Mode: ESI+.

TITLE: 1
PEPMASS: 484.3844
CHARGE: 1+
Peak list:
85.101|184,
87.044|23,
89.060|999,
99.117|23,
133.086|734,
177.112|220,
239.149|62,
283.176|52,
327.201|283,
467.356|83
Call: Fragments with one fitting formula: 89.060 C4H9O2+, 85.101 C6H13+. Formula: undetermined. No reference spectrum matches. Retention time: 10.3 min.

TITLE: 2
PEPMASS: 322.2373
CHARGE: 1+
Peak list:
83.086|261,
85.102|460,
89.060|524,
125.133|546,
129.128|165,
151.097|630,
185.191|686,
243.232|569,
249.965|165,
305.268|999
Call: Fragments with one fitting formula: 125.133 C9H17+, 89.060 C4H9O2+, 85.102 C6H13+, 83.086 C6H11+. Formula: undetermined. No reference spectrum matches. Retention time: 10.4 min.

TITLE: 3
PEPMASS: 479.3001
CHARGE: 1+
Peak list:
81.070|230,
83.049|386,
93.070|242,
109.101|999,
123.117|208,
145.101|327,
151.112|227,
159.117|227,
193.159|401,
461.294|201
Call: Fragments with one fitting formula: 151.112 C10H15O+, 123.117 C9H15+, 109.101 C8H13+, 93.070 C7H9+, 83.049 C5H7O+, 81.070 C6H9+. Formula: undetermined. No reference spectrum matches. Retention time: 10.3 min.

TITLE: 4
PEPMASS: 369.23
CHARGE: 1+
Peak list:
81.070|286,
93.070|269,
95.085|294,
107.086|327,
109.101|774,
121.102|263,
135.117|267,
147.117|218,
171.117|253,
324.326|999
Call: Fragments with one fitting formula: 171.117 C13H15+, 147.117 C11H15+, 135.117 C10H15+, 121.102 C9H13+, 109.101 C8H13+, 107.086 C8H11+, 95.085 C7H11+, 93.070 C7H9+, 81.070 C6H9+. Formula: undetermined. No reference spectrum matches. Retention time: 10.5 min.

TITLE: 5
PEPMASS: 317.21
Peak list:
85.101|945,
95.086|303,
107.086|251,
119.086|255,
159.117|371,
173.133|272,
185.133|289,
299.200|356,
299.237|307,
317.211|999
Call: Fragments with one fitting formula: 173.133 C13H17+, 119.086 C9H11+, 107.086 C8H11+, 95.086 C7H11+, 85.101 C6H13+. Formula: undetermined. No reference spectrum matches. Retention time: 9.8 min.

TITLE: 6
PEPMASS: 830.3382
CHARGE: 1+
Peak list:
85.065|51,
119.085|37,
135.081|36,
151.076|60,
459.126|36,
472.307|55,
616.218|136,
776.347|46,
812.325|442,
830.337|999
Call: Fragments with one fitting formula: 151.076 C9H11O2+, 85.065 C5H9O+. Formula: undetermined. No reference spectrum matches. Retention time: 10.0 min.

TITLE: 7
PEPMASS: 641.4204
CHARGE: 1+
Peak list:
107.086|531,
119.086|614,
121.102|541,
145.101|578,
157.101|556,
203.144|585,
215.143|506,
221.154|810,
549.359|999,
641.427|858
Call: Fragments with one fitting formula: 121.102 C9H13+, 119.086 C9H11+, 107.086 C8H11+. Formula: undetermined. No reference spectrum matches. Retention time: 10.4 min.

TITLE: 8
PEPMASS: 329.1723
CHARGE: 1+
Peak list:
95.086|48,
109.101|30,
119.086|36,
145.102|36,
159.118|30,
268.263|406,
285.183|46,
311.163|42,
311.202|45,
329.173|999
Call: Fragments with one fitting formula: 119.086 C9H11+, 109.101 C8H13+, 95.086 C7H11+. Formula: undetermined. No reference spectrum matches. Retention time: 9.8 min.

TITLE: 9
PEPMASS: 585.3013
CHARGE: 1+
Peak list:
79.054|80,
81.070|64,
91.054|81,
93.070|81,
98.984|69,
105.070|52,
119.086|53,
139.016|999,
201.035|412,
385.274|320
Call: Tentative composition C29H47NO9P+. The selected precursor is its M+1 isotope peak. Retention time: 9.9 min.

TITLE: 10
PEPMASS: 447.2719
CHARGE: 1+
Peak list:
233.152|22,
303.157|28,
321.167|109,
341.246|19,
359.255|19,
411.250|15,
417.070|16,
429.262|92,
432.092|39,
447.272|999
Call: Formula: undetermined. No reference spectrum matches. Retention time: 10.2 min.

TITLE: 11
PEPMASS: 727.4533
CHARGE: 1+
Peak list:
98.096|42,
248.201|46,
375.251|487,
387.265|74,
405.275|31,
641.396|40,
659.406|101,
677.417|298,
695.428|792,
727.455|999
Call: Fragments with one fitting formula: 98.096 C6H12N+. Formula: undetermined. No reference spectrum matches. Retention time: 9.9 min.

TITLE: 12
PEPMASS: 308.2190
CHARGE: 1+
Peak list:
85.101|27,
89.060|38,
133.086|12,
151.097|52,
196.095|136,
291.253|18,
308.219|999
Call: Fragments with one fitting formula: 151.097 C6H15O4+, 89.060 C4H9O2+, 85.101 C6H13+. Formula: undetermined. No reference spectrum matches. Retention time: 10.1 min.

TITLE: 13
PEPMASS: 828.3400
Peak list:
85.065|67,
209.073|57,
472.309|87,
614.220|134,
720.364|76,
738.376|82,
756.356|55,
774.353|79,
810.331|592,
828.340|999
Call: Fragments with one fitting formula: 85.065 C5H9O+. Formula: undetermined. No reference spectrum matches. Retention time: 9.9 min.

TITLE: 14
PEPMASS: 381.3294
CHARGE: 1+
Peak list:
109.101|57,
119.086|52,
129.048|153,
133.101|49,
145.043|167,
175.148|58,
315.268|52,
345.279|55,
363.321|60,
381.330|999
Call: Fragments with one fitting formula: 119.086 C9H11+, 109.101 C8H13+. Formula: undetermined. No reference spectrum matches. Retention time: 10.5 min.

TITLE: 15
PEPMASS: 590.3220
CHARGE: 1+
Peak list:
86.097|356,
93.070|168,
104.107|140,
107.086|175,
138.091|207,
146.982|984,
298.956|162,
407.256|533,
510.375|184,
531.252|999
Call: Fragments with one fitting formula: 138.091 C8H12NO+, 107.086 C8H11+, 93.070 C7H9+, 86.097 C5H12N+. Formula: undetermined. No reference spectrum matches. Retention time: 10.0 min.

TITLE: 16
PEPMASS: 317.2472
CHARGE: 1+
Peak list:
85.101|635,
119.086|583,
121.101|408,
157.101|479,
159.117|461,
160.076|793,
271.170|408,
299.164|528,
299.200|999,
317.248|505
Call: Fragments with one fitting formula: 121.101 C9H13+, 119.086 C9H11+, 85.101 C6H13+. Formula: undetermined. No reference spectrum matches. Retention time: 9.8 min.

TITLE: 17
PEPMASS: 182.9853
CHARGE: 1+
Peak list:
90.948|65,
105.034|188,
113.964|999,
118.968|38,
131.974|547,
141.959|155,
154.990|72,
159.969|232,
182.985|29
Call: Reads as inorganic or metal-containing ion. Retention time: 10.1 min.

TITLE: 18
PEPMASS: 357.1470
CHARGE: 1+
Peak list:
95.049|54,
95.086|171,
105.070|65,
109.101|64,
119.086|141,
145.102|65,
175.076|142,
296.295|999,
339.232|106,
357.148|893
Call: Fragments with one fitting formula: 119.086 C9H11+, 109.101 C8H13+, 105.070 C8H9+, 95.086 C7H11+, 95.049 C6H7O+. Formula: undetermined. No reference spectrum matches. Retention time: 10.5 min.

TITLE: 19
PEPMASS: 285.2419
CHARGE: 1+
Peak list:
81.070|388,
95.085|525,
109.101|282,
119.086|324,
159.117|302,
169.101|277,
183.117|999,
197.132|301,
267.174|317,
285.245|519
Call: Fragments with one fitting formula: 109.101 C8H13+, 95.085 C7H11+, 81.070 C6H9+. Formula: undetermined. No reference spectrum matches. Retention time: 10.0 min.

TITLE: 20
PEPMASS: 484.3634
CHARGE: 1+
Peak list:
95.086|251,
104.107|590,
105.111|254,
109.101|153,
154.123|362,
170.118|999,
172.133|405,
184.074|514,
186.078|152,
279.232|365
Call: Fragments with one fitting formula: 172.133 C9H18NO2+, 170.118 C9H16NO2+, 154.123 C9H16NO+, 109.101 C8H13+, 104.107 C5H14NO+, 95.086 C7H11+. Formula: undetermined. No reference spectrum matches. Retention time: 9.9 min.

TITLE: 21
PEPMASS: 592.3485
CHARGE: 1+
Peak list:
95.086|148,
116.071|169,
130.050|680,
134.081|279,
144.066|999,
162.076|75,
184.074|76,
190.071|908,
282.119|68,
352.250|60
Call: Fragments with one fitting formula: 162.076 C6H12NO4+, 144.066 C6H10NO3+, 134.081 C5H12NO3+, 130.050 C5H8NO3+, 116.071 C5H10NO2+, 95.086 C7H11+. Formula: undetermined. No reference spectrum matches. Retention time: 10.0 min.

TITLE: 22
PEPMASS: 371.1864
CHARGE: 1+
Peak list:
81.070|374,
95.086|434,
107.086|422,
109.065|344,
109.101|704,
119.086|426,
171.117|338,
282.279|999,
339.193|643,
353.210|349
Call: Fragments with one fitting formula: 171.117 C13H15+, 119.086 C9H11+, 109.101 C8H13+, 109.065 C7H9O+, 107.086 C8H11+, 95.086 C7H11+, 81.070 C6H9+. Formula: undetermined. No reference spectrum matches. Retention time: 10.4 min.

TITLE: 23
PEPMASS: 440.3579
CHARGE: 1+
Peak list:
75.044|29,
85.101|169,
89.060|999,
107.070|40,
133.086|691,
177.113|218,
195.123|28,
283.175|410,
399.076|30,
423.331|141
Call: Fragments with one fitting formula: 89.060 C4H9O2+, 85.101 C6H13+. Formula: undetermined. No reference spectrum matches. Retention time: 10.3 min.

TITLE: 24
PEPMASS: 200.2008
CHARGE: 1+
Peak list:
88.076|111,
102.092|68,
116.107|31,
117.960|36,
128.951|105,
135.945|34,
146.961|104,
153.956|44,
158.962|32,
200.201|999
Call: Fragments with one fitting formula: 116.107 C6H14NO+, 102.092 C5H12NO+, 88.076 C4H10NO+. Formula: undetermined. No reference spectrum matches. Retention time: 10.1 min.

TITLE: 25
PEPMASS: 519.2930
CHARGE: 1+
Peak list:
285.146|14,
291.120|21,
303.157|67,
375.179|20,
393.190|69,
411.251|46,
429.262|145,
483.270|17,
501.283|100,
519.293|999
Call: Formula: undetermined. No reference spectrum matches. Retention time: 10.3 min.

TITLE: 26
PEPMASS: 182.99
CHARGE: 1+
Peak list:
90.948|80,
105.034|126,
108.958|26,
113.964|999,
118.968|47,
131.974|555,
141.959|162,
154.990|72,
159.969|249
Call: Reads as inorganic or metal-containing ion. Retention time: 10.5 min.

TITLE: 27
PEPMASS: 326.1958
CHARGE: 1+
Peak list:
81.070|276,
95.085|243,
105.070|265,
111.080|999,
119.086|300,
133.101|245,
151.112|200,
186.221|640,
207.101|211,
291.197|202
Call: Fragments with one fitting formula: 151.112 C10H15O+, 119.086 C9H11+, 111.080 C7H11O+, 105.070 C8H9+, 95.085 C7H11+, 81.070 C6H9+. Formula: undetermined. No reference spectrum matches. Retention time: 9.8 min.

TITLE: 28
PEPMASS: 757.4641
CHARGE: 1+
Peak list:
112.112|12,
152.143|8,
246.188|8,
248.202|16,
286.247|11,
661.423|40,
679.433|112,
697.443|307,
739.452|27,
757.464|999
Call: Formula: undetermined. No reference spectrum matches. Retention time: 10.0 min.

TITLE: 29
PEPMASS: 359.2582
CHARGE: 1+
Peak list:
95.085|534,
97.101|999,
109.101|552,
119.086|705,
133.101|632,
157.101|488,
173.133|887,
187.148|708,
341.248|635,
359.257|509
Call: Fragments with one fitting formula: 173.133 C13H17+, 119.086 C9H11+, 109.101 C8H13+, 97.101 C7H13+, 95.085 C7H11+. Formula: undetermined. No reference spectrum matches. Retention time: 10.4 min.

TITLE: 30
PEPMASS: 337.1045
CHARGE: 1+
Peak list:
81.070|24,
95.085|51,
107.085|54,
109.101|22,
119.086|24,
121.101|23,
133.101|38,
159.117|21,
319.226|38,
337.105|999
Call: Fragments with one fitting formula: 121.101 C9H13+, 119.086 C9H11+, 109.101 C8H13+, 107.085 C8H11+, 95.085 C7H11+, 81.070 C6H9+. Formula: undetermined. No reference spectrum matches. Retention time: 9.9 min.

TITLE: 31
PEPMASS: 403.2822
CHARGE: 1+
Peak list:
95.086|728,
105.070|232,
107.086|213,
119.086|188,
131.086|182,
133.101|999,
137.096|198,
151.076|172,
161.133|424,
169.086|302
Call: Fragments with one fitting formula: 169.086 C9H13O3+, 161.133 C12H17+, 151.076 C9H11O2+, 137.096 C9H13O+, 131.086 C10H11+, 119.086 C9H11+, 107.086 C8H11+, 105.070 C8H9+, 95.086 C7H11+. Formula: undetermined. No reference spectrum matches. Retention time: 10.5 min.

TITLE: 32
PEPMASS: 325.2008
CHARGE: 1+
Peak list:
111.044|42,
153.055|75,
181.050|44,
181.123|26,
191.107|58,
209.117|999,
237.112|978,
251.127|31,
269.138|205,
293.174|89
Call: Fragments with one fitting formula: 153.055 C8H9O3+. Formula: undetermined. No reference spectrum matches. Retention time: 10.1 min.

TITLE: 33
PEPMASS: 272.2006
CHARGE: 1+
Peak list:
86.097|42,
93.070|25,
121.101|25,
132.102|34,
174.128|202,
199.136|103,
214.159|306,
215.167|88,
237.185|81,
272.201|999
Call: Fragments with one fitting formula: 174.128 C12H16N+, 93.070 C7H9+, 86.097 C5H12N+. Formula: undetermined. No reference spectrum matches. Retention time: 9.8 min.

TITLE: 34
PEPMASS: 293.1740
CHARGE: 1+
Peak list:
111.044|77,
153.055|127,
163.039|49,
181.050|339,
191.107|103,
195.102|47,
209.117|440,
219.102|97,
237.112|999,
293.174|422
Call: Fragments with one fitting formula: 153.055 C8H9O3+, 111.044 C6H7O2+. Formula: undetermined. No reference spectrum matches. Retention time: 10.4 min.

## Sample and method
Source given for the study: environmental samples
Acquired on: Q Exactive
Study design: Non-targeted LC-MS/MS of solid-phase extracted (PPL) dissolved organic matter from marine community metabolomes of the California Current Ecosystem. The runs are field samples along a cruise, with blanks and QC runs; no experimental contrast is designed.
Sample: extract: PPL solid-phase extraction, methanol elution; method: C18 reverse phase, positive ESI, Q Exactive; material: seawater dissolved organic matter; latitude and longitude as deposited: 34.85 N, 121.49 W
Project: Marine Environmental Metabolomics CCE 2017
